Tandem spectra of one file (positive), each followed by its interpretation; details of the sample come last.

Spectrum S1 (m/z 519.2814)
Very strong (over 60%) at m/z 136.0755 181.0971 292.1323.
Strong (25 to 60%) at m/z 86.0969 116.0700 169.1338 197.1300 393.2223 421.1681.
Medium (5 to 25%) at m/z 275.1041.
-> By mass alone: 169.1338 C9H17N2O+, 136.0755 C8H10NO+, 86.0969 C5H12N+. It comes off at 167 s.

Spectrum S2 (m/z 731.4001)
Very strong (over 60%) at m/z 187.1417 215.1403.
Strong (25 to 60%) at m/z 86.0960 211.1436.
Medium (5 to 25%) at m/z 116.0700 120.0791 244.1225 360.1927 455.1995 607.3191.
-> By mass alone: 86.0960 C5H12N+. It comes off at 185 s.

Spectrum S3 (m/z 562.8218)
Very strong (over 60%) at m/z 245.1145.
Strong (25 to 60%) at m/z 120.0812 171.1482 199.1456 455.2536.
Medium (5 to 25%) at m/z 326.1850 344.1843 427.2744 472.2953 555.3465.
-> By mass alone: 120.0812 C8H10N+. It comes off at 186 s.

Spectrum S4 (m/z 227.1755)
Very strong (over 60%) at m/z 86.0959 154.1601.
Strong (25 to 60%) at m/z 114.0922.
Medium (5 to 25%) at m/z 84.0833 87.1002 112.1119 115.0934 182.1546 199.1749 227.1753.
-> The ion is C12H23N2O2+. This scan alone may not settle the call. Estimated probability 0.97. It comes off at 192 s.
Candidates, with the chance of each: Leucylleucine, CC(C)CC(N)C(=O)NC(CC(C)C)C(=O)O as [M+H-H2O]+ 0.17; Cyclo(L-leucyl-leucyl), CC(C)CC1NC(=O)C(CC(C)C)NC1=O as [M+H]+ 0.09; Cyclo-(Leu-Ile), CCC(C)C1N=C(O)C(CC(C)C)N=C1O as [M+H]+ 0.05; something else 0.69
Peaks: 227.1753: precursor; 182.1546: C11H20NO+; 154.1601: C10H20N+; 114.0922: C6H12NO+; 112.1119: C7H14N+; 86.0959: C5H12N+

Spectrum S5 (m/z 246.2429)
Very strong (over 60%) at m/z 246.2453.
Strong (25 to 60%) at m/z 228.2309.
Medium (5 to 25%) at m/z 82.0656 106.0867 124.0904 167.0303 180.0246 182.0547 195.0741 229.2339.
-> By mass alone: 106.0867 C4H12NO2+. It comes off at 218 s.

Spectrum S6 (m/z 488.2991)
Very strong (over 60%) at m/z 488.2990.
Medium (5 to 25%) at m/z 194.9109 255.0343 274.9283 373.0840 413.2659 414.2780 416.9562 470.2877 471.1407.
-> [M+Na]+ of C26H43NO6; a weak lead is glycocholic acid, CC(CCC(=O)NCC(=O)O)C1CCC2C3C(O)CC4CC(O)CCC4(C)C3CC(O)C12C or something close to it. It comes off at 254 s.

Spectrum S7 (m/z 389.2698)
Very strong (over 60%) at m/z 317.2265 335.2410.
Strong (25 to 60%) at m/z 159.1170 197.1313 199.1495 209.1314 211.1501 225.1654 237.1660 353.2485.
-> Tentative composition C24H37O4+. It comes off at 266 s.

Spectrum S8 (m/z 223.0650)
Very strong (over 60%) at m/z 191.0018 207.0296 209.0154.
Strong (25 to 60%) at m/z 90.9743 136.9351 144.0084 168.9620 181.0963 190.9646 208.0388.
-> Tentative composition C9H19S3+. This scan alone may not settle the call. Some main peaks are unassigned, so the spectrum may be mixed. It comes off at 272 s.

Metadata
Organism: Prevotella sp. oral taxon 317
MS platform: maXis
Sample metadata: material: bacterial culture; method: polar C18 reverse phase, positive ESI, maXis Q-ToF; strain: Prevotella sp. F0108; extract: methanol; medium: fecal culture medium with bile salts; time: 72 h anaerobic incubation
Data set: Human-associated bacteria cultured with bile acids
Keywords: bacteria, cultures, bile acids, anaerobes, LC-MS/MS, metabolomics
